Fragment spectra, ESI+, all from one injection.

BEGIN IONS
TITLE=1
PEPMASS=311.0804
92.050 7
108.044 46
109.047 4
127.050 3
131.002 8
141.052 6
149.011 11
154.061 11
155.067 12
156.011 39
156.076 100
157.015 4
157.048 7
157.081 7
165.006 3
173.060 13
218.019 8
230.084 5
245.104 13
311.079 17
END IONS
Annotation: Likely Sulfadimethoxine, COc1cc(NS(=O)(=O)c2ccc(N)cc2)nc(OC)n1 (C12H14N4O4S, [M+H]+). Estimated probability 0.78. Retention time: 4.4 min.
Peaks: 311.079 = C12H15N4O4S+ (precursor); 245.104 = C12H13N4O2+ (loss of H2O2S); 156.076 = C6H10N3O2+ (*Nc1cc(OC)nc(OC)n1); 156.011 = C6H6NO2S+ (*S(=O)(=O)c1ccc(N)cc1); 154.061 = C6H8N3O2+ (*Nc1cc(OC)nc(OC)n1); 108.044 = C6H6NO+; 92.050 = C6H6N+ (*c1ccc(N)cc1)
Ranked candidates for C12H14N4O4S [M+H]+: Sulfadimethoxine, COc1cc(NS(=O)(=O)c2ccc(N)cc2)nc(OC)n1 0.78; sulphamoprine, COc1cc(OC)nc(NS(=O)(=O)c2ccc(N)cc2)n1 0.09; Sulfadoxine, COc1ncnc(NS(=O)(=O)c2ccc(N)cc2)c1OC 0.05; other 0.08

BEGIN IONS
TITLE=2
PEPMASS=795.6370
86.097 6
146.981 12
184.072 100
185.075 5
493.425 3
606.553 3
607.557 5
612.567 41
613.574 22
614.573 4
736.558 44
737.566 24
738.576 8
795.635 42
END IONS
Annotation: Best ion formula, uncertain: C44H89N2NaO6P+. Estimated probability 0.90. Retention time: 9.0 min.
Peaks: 795.635 = C44H89N2NaO6P+ (precursor); 738.576 = C41H82NNaO6P+ (loss of C3H7N); 736.558 = C41H80NNaO6P+ (loss of C3H9N); 86.097 = C5H12N+

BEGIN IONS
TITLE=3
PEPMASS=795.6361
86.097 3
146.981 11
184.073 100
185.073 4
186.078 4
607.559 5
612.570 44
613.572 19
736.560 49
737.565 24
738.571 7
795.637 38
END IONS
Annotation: Best ion formula, uncertain: C44H89N2NaO6P+. Estimated probability 0.90. Retention time: 9.0 min.
Peaks: 795.637 = C44H89N2NaO6P+ (precursor); 736.560 = C41H80NNaO6P+ (loss of C3H9N)

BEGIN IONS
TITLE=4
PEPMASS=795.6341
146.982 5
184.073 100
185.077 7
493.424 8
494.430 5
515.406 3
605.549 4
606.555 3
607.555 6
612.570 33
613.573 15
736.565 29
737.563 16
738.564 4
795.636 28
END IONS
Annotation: Best ion formula, uncertain: C44H89N2NaO6P+. Estimated probability 0.90. Retention time: 9.4 min.
Peaks: 795.636 = C44H89N2NaO6P+ (precursor); 736.565 = C41H80NNaO6P+ (loss of C3H9N); 146.982 = C2H5NaO4P+

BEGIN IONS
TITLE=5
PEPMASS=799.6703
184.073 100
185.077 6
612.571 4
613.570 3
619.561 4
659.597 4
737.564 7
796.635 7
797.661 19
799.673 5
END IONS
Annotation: Tentatively the lipid SM 41:2;O2 (C46H91N2O6P, [M+H]+). Estimated probability 0.51. Retention time: 9.5 min.
Peaks: 799.673 = C46H92N2O6P+ (precursor); 184.073 = C5H15NO4P+

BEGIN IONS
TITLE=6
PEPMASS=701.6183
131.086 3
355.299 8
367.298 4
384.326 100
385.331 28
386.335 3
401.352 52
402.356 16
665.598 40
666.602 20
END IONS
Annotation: Best ion formula, uncertain: C44H81N2O4+. Estimated probability 0.67. Retention time: 9.6 min.
Peaks: 666.602 = C44H78N2O2+•; 665.598 = C44H77N2O2+ (loss of 2 H2O); 401.352 = C26H45N2O+; 384.326 = C26H42NO+; 355.299 = C25H39O+
Ranked candidates for C44H80N2O4 [M+H]+: CCCCCCC(O)CCCCCCCCCCC(=O)NCc1cccc(CNC(=O)CCCCCCCCCCC(O)CCCCCC)c1 0.28; CCCCCCC(O)CCCCCCCCCCC(=O)NCc1ccc(CNC(=O)CCCCCCCCCCC(O)CCCCCC)cc1 0.17; CCCCCCCC(O)CCCCCCCCCC(=O)NCc1cccc(CNC(=O)CCCCCCCCCC(O)CCCCCCC)c1 0.03; other 0.52

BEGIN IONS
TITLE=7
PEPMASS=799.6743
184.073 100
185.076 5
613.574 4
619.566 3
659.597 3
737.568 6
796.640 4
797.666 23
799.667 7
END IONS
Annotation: Tentatively the lipid SM 41:2;O2 (C46H91N2O6P, [M+H]+). Estimated probability 0.51. Retention time: 9.6 min.
Peaks: 799.667 = C46H92N2O6P+ (precursor); 184.073 = C5H15NO4P+

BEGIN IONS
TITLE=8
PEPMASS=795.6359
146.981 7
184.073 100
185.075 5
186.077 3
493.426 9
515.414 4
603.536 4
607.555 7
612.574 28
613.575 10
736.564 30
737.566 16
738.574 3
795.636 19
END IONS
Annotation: Best ion formula, uncertain: C44H89N2NaO6P+. Estimated probability 0.90. Retention time: 9.7 min.
Peaks: 795.636 = C44H89N2NaO6P+ (precursor); 736.564 = C41H80NNaO6P+ (loss of C3H9N); 612.574 = C41H74NO2+

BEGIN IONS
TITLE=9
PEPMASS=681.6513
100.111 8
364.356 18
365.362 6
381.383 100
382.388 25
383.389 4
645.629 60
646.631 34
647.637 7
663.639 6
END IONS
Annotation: [M+H]+ of C42H84N2O4; a weak lead is CCCCCCC(O)CCCCCCCCCCC(=O)NCCCCCCNC(=O)CCCCCCCCCCC(O)CCCCCC or something close to it. Estimated probability 0.51. Retention time: 9.7 min.
Peaks: 663.639 = C42H83N2O3+ (loss of H2O); 645.629 = C42H81N2O2+ (loss of 2 H2O); 381.383 = C24H49N2O+; 364.356 = C24H46NO+; 100.111 = C6H14N+
Ranked candidates for C42H84N2O4 [M+H]+: CCCCCCC(O)CCCCCCCCCCC(=O)NCCCCCCNC(=O)CCCCCCCCCCC(O)CCCCCC 0.51; CCCCCCCCC(O)CCCCCCCCC(=O)NCCCCCCNC(=O)CCCCCCCCC(O)CCCCCCCC 0.04; other 0.45

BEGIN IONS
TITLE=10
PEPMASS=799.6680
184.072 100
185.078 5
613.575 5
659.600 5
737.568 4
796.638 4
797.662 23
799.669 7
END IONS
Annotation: Tentatively the lipid SM 41:2;O2 (C46H91N2O6P, [M+H]+). Estimated probability 0.51. Retention time: 9.7 min.
Peaks: 799.669 = C46H92N2O6P+ (precursor); 184.072 = C5H15NO4P+

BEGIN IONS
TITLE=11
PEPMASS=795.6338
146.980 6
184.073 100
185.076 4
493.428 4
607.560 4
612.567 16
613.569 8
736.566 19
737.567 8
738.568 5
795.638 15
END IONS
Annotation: Best ion formula, uncertain: C44H89N2NaO6P+. This scan alone may not settle the call. Estimated probability 0.85. Retention time: 9.7 min.
Peaks: 795.638 = C44H89N2NaO6P+ (precursor); 736.566 = C41H80NNaO6P+ (loss of C3H9N)

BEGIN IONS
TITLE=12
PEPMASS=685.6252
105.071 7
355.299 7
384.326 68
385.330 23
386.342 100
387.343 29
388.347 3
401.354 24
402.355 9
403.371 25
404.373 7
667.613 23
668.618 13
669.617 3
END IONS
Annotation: Best ion formula, uncertain: C44H81N2O3+. Estimated probability 0.59. Retention time: 11.1 min.
Peaks: 668.618 = C44H80N2O2+•; 667.613 = C44H79N2O2+ (loss of H2O); 403.371 = C26H47N2O+; 401.354 = C26H45N2O+; 386.342 = C26H44NO+; 384.326 = C26H42NO+; 355.299 = C25H39O+
Ranked candidates for C44H80N2O3 [M+H]+: CCCCCCCCCCCCCCCCCC(=O)NCc1cccc(CNC(=O)CCCCCCCCCCC(O)CCCCCC)c1 0.26; other 0.74

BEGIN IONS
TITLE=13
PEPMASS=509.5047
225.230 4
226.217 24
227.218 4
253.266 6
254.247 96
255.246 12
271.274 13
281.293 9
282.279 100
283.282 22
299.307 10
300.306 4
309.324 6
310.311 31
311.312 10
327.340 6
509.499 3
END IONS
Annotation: [M+H]+ of C32H64N2O2; a weak lead is N-[2-(tetradecanoylamino)ethyl]hexadecanamide, CCCCCCCCCCCCCCCC(=O)NCCNC(=O)CCCCCCCCCCCCC or something close to it. Estimated probability 0.50. Retention time: 11.2 min.
Peaks: 509.499 = C32H65N2O2+ (precursor); 310.311 = C20H40NO+; 299.307 = C18H39N2O+; 282.279 = C18H36NO+; 281.293 = C18H37N2+; 271.274 = C16H35N2O+; 254.247 = C16H32NO+; 253.266 = C16H33N2+; 226.217 = C14H28NO+
Ranked candidates for C32H64N2O2 [M+H]+: N-[2-(tetradecanoylamino)ethyl]hexadecanamide, CCCCCCCCCCCCCCCC(=O)NCCNC(=O)CCCCCCCCCCCCC 0.50; other 0.50

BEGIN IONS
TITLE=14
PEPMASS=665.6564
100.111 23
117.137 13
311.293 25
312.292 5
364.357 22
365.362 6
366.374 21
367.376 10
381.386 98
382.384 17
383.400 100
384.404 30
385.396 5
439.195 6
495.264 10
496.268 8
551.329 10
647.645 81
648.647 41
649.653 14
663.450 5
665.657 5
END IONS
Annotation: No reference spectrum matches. Ranked ion formulas (unconfirmed): C42H85N2O3+ (score 0.87, explains 49%). If right, neutral C42H84N2O3, [M+H]+. Assuming C42H85N2O3+: peaks explained: 647.645 C42H83N2O2+, 383.400 C24H51N2O+, 381.386 C24H49N2O+, 366.374 C24H48NO+, 364.357 C24H46NO+, 312.292 C19H38NO2+, 311.293 C20H39O2+. Precursor loses H2O to 647.645. Retention time: 11.4 min.

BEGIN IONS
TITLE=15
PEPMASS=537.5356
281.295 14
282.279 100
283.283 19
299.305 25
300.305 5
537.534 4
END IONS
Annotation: [M+H]+ of C34H68N2O2; a weak lead is N-[2-(hexadecanoylamino)ethyl]hexadecanamide, CCCCCCCCCCCCCCCC(=O)NCCNC(=O)CCCCCCCCCCCCCCC or something close to it. Estimated probability 0.68. Retention time: 12.0 min.
Peaks: 537.534 = C34H69N2O2+ (precursor); 299.305 = C18H39N2O+; 282.279 = C18H36NO+; 281.295 = C18H37N2+
Ranked candidates for C34H68N2O2 [M+H]+: N-[2-(hexadecanoylamino)ethyl]hexadecanamide, CCCCCCCCCCCCCCCC(=O)NCCNC(=O)CCCCCCCCCCCCCCC 0.68; other 0.32

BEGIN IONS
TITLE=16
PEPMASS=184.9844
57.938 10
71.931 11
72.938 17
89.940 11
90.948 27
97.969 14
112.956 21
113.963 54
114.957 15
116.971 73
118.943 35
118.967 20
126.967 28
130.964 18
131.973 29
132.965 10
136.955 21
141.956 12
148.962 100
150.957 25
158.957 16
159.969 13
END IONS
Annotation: Likely inorganic or metal-containing ion. Estimated probability 0.80. Retention time: 13.3 min.

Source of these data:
Source given for the study: food metagenome
MS platform: maXis
Method: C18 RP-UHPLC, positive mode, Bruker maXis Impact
Extract: ethanol extraction
Material: BDK Love kombucha
Beverage category: kombucha
Data set: GFOP beverage
